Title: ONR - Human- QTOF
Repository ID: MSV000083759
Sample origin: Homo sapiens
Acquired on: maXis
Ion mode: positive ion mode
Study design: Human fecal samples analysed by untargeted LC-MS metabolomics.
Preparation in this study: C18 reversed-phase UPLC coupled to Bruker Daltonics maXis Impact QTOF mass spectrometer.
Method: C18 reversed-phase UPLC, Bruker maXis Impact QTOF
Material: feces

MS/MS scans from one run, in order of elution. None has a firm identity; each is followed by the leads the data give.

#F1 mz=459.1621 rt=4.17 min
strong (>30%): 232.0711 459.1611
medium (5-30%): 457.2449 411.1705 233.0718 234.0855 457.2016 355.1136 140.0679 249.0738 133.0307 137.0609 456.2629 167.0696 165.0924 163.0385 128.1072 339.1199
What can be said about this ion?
Ion formula probably C22H28NaO9+. Confidence 0.53.
Assigned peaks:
163.0385 C9H7O3+
167.0696 C9H11O3+
232.0711 C11H13NaO4+•
234.0855 C11H15NaO4+•
249.0738 C11H14NaO5+
339.1199 C18H20NaO5+ (C4H8O4 lost)
355.1136 C18H20NaO6+ (C4H8O3 lost)
459.1611 C22H28NaO9+ precursor
Ranked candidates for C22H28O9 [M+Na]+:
COc1cc(C(O)C(CO)Oc2c(OC)cc(C=CCO)cc2OC)cc(OC)c1O: 0.21
other: 0.79

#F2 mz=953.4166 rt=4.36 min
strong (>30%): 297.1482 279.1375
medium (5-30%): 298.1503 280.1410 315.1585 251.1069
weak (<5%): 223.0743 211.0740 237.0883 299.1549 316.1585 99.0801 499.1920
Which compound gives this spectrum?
Ion formula probably C50H65O18+. Confidence 0.88.
Assigned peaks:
223.0743 C15H11O2+
251.1069 C17H15O2+
279.1375 C19H19O2+
297.1482 C19H21O3+
315.1585 C19H23O4+
Ranked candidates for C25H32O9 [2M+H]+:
OCC1OC(OC2CCc3ccc(O)c(c3)-c3cc(ccc3O)CCC(O)C2)C(O)C(O)C1O: 0.24
other: 0.76

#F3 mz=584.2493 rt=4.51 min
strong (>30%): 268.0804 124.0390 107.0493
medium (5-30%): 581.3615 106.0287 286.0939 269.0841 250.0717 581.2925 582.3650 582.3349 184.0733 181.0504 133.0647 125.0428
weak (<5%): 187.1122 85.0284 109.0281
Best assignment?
C31H38NO10+; most likely C31H37NO10 as [M+H]+. No structure assigned. This scan alone may not settle the call. Confidence 0.87.
Assigned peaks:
85.0284 C4H5O2+
106.0287 C6H4NO+
107.0493 C7H7O+
109.0281 C6H5O2+
124.0390 C6H6NO2+
133.0647 C9H9O+
187.1122 C13H15O+
250.0717 C12H12NO5+
268.0804 C12H14NO6+
Ranked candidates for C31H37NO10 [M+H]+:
O=C(OCC1OC(OC(CCc2ccc(O)cc2)CC(O)CCc2ccc(O)cc2)C(O)C(O)C1O)c1cccnc1 (in silico): 0.16
other: 0.84

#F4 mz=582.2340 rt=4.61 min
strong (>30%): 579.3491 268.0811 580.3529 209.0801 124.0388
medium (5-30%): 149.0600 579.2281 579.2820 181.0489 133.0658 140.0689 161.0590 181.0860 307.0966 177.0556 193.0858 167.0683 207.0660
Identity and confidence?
No formula scored well. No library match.

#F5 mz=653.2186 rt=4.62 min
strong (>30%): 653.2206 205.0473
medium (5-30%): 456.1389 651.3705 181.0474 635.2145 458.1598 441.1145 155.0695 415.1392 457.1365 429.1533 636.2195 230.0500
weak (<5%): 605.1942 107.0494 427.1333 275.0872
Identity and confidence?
Ion formula probably C32H38NaO13+. Confidence 0.78.
Assigned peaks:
107.0494 C7H7O+
155.0695 C8H11O3+
181.0474 C7H10NaO4+
205.0473 C9H10NaO4+
415.1392 C22H23O8+
429.1533 C23H25O8+
441.1145 C21H22NaO9+
653.2206 C32H38NaO13+ precursor

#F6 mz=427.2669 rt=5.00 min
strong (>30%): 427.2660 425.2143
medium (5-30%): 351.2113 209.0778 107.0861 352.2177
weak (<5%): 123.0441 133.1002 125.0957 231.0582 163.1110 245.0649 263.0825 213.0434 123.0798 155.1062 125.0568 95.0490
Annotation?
Small ions: 125.0957 C8H13O+, 123.0441 C7H7O2+. No formula scored well. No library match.

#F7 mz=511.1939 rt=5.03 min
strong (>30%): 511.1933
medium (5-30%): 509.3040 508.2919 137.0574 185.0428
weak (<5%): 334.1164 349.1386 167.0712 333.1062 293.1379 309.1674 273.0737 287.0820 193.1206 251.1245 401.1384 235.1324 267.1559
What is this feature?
No formula scored well. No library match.

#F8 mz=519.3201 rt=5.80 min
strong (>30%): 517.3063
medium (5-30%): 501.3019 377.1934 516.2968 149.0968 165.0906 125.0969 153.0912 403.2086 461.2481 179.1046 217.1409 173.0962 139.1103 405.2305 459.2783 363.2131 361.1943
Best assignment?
Small ions: 153.0912 C9H13O2+. No formula scored well. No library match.

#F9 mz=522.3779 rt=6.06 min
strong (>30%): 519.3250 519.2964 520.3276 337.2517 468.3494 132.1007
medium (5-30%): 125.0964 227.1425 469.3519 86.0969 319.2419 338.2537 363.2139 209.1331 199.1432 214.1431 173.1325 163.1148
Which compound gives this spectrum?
Ion formula C30H52NO6+; adduct and structure open. Some main peaks are unassigned, so the spectrum may be mixed.

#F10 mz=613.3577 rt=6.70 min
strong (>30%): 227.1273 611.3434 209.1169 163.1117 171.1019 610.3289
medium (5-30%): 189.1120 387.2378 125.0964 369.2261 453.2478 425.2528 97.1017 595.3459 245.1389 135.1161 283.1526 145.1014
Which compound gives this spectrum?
Losses from the precursor: H2O to 595.3459. Ranked ion formulas (unconfirmed): C32H53O11+, score 0.81. If right, neutral C32H52O11, [M+H]+. Assuming C32H53O11+: assigned ions: 595.3459 C32H51O10+, 453.2478 C24H37O8+, 425.2528 C23H37O7+, 387.2378 C20H35O7+, 369.2261 C20H33O6+, 283.1526 C15H23O5+, 245.1389 C12H21O5+, 227.1273 C12H19O4+, 209.1169 C12H17O3+, 189.1120 C9H17O4+, 171.1019 C9H15O3+, 163.1117 C11H15O+, 145.1014 C11H13+, 135.1161 C10H15+, 125.0964 C8H13O+, 97.1017 C7H13+. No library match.

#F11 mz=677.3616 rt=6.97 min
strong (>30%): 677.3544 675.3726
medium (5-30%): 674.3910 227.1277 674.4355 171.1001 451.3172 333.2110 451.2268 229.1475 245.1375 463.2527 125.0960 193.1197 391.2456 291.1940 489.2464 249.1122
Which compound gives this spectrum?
Small ions: 125.0960 C8H13O+. No formula scored well. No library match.

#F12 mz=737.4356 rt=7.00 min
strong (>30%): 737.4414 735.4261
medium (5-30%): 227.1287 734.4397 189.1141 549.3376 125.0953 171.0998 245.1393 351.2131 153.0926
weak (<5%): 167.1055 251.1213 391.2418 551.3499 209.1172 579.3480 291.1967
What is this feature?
No formula scored well. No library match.

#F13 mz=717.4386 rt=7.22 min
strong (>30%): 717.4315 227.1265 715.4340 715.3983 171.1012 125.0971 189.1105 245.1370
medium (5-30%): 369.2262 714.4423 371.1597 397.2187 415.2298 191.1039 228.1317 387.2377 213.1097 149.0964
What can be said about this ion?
Small ions: 171.1012 C9H15O3+, 149.0964 C10H13O+. No formula scored well. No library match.

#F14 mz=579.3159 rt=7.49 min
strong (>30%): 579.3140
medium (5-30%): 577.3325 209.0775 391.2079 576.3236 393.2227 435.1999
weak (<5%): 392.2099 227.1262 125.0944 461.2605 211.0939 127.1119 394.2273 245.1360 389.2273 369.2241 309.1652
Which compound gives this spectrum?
Small ions: 127.1119 C8H15O+. No formula scored well. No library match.

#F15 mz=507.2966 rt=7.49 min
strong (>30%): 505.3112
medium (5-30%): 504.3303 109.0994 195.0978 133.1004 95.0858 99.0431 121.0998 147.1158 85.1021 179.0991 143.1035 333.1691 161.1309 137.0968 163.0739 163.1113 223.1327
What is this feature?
Small ions: 163.1113 C11H15O+, 133.1004 C10H13+, 95.0858 C7H11+. No formula scored well. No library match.
